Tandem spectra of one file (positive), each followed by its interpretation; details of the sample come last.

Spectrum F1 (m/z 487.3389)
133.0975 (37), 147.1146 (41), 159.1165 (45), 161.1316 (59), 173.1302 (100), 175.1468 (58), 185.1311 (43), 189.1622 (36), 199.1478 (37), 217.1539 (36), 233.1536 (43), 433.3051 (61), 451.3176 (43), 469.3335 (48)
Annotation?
The ion is C30H47O5+. Elutes at 7.6 min.
Ranked candidates for C30H46O5 [M+H]+: actinidic acid, C=C1CCC2(C(=O)O)CCC3(C)C(=CCC4C5(C)CC(O)C(O)C(C)(CO)C5CCC43C)C2C1C (0.17); other (0.83)

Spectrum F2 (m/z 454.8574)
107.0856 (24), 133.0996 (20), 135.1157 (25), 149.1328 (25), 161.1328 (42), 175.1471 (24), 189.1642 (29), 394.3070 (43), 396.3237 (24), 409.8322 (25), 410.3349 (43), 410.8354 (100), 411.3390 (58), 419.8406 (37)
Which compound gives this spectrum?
Fragments with one fitting formula: 161.1328 C12H17+, 149.1328 C11H17+, 107.0856 C8H11+. Elutes at 7.2 min.

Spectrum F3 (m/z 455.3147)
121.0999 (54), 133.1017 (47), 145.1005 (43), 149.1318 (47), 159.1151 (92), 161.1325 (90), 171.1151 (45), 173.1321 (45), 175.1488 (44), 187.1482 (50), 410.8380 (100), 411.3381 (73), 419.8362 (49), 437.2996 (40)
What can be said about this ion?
Ion formula probably C29H43O4+. Elutes at 7.3 min.

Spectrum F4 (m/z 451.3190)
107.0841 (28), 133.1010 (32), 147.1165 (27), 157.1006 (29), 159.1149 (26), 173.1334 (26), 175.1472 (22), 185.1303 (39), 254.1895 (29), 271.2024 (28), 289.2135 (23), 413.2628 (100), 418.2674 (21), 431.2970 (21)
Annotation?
Ion formula probably C30H43O3+. Much of the strong signal is not assigned to this ion. Elutes at 7.4 min.

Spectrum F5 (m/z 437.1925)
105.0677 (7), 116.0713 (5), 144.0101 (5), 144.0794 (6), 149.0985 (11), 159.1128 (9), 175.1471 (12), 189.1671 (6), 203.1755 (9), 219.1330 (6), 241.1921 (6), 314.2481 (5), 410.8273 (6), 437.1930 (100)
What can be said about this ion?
Ion formula probably C24H30NaO6+. Another ion of the same compound would help confirm this. Elutes at 7.8 min.

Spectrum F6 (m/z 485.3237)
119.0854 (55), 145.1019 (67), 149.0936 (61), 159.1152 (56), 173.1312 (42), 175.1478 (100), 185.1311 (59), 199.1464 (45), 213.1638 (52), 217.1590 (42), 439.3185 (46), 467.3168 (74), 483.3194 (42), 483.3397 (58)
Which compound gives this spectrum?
Ion C30H45O5+, likely [M+H]+ of C30H44O5; structure open. Elutes at 7.7 min.

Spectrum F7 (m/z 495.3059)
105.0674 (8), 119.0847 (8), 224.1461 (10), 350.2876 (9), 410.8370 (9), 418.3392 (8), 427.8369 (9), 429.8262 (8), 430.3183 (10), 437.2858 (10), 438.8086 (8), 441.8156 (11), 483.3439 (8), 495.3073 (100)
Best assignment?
The ion is C29H44NaO5+. Another ion of the same compound would help confirm this. Elutes at 7.2 min.

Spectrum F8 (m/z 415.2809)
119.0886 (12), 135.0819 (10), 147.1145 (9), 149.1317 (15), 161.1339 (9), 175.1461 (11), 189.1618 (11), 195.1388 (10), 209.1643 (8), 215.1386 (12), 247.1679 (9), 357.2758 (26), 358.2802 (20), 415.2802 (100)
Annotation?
Tentatively ChenoDeoxyCholic acid, CC(CCC(=O)O)C1CCC2C3C(O)CC4CC(O)CCC4(C)C3CCC12C or a related isomer (C24H40O4, [M+Na]+). Elutes at 7.9 min.

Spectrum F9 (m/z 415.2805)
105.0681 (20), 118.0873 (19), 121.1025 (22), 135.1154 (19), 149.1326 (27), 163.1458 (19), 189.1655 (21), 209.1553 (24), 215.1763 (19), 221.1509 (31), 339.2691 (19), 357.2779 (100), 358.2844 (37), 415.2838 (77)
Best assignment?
Likely ChenoDeoxyCholic acid, CC(CCC(=O)O)C1CCC2C3C(O)CC4CC(O)CCC4(C)C3CCC12C or a close isomer (C24H40O4, [M+Na]+). Elutes at 7.3 min.
Ranked candidates for C24H40O4 [M+Na]+: Deoxycholic acid, CC(CCC(=O)O)C1CCC2C3CCC4CC(O)CCC4(C)C3CC(O)C12C (0.30); CC(CCC(=O)O)C1CCC2C3CCC4CC(O)CCC4(C)C3C(O)CC12C (0.08); ChenoDeoxyCholic acid, CC(CCC(=O)O)C1CCC2C3C(O)CC4CC(O)CCC4(C)C3CCC12C (0.07); Hyodeoxycholic acid, CC(CCC(=O)O)C1CCC2C3CC(O)C4CC(O)CCC4(C)C3CCC12C (0.06); 1beta,3alpha-Dihydroxy-5beta-cholan-24-oic Acid, CC(CCC(=O)O)C1CCC2C3CCC4CC(O)CC(O)C4(C)C3CCC12C (0.06); other (0.43)

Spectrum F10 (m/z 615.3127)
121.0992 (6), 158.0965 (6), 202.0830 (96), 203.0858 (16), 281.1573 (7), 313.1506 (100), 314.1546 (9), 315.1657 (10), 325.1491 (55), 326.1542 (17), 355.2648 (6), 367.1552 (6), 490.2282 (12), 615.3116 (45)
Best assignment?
[M+Na]+ of C33H44N4O6; best candidate, uncertain: Urobilinogen, CCC1=C(C)C(Cc2[nH]c(Cc3[nH]c(CC4NC(=O)C(C)=C4CC)c(C)c3CCC(=O)O)c(CCC(=O)O)c2C)NC1=O. Elutes at 7.0 min.
Ranked candidates for C33H44N4O6 [M+Na]+: Urobilinogen, CCC1=C(C)C(Cc2[nH]c(Cc3[nH]c(CC4NC(=O)C(C)=C4CC)c(C)c3CCC(=O)O)c(CCC(=O)O)c2C)NC1=O (0.53); CCC1=C(C)C(Cc2[nH]c(Cc3[nH]c(CC4NC(=O)C(CC)=C4C)c(C)c3CCC(=O)O)c(CCC(=O)O)c2C)NC1=O (0.16); other (0.31)

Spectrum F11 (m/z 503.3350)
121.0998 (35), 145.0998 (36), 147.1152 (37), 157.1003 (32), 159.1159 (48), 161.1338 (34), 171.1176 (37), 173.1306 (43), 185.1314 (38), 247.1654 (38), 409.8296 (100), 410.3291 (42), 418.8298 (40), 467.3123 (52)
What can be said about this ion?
The ion is C30H47O6+. Elutes at 7.0 min.

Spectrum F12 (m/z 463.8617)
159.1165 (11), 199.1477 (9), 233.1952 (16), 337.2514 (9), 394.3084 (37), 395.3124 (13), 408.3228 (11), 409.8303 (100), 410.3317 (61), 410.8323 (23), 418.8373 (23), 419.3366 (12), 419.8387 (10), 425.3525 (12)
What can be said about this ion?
Losses from the precursor: CH3NO to 418.8373, 3 H2O to 409.8303. Fragments with one fitting formula: 159.1165 C12H15+. Elutes at 7.3 min.

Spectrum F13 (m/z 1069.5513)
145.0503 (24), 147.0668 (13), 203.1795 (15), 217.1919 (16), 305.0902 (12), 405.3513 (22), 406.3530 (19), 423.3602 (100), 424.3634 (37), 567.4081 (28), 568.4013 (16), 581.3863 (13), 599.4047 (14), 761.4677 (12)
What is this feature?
Likely Soyasaponin bg, CC1=C(O)C(=O)CC(OC2CC(C)(C)CC3C4=CCC5C6(C)CCC(OC7OC(C(=O)O)C(O)C(O)C7OC7OC(CO)C(O)C(O)C7OC7OC(C)C(O)C(O)C7O)C(C)(CO)C6CCC5(C)C4(C)CCC23C)O1 or a close isomer (C54H84O21, [M+H]+). Elutes at 7.3 min.

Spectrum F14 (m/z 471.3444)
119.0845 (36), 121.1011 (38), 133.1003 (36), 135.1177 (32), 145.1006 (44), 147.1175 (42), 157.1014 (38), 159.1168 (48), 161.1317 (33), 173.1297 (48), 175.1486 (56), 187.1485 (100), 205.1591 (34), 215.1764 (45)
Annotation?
Ion C30H47O4+, likely [M+H]+ of C30H46O4; structure open. Elutes at 7.5 min.

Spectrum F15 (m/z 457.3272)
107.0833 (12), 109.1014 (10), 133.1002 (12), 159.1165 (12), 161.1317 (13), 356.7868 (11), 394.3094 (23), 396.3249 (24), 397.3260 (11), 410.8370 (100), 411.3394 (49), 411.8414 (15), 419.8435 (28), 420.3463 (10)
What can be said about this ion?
Ion formula probably C29H45O4+. This scan alone may not settle the call. Much of the strong signal is not assigned to this ion. Elutes at 7.8 min.

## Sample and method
Source: Mus musculus
MS platform: maXis
Preparation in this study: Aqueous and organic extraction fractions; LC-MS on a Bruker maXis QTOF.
Run details: extract: aqueous; material: stool
Data set: Mouse dataset
